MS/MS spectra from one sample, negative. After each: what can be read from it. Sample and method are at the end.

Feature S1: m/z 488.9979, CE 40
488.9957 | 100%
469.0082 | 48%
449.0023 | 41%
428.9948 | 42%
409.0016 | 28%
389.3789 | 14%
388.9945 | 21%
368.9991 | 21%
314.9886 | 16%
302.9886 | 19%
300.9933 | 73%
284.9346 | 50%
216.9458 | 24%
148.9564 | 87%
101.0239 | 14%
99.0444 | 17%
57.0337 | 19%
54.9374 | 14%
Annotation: No formula scored well. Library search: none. The spectrum may be mixed. Retention time: 7.0 min.

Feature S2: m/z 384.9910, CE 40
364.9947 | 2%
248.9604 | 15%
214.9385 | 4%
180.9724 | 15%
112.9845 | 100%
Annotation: Likely inorganic or metal-containing ion. Estimated probability 0.80. The spectrum may be mixed. Retention time: 7.0 min.

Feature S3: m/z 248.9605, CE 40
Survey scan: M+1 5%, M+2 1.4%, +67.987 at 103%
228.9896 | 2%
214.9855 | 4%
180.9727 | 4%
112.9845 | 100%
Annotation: Likely salt cluster ion: C4O4F6Na-. Estimated probability 0.97. Retention time: 7.1 min.

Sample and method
Sample origin: Triticum aestivum
Acquired on: Thermo Q Exactive HF-X Orbitrap
Preparation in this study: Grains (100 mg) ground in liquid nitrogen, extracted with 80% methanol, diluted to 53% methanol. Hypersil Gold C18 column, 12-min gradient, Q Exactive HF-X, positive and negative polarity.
Extract: 80% methanol
Method: negative polarity, C18
Material: grain
Strain: Zhoumai 22
Sample: sample source: wheat grains
Dataset: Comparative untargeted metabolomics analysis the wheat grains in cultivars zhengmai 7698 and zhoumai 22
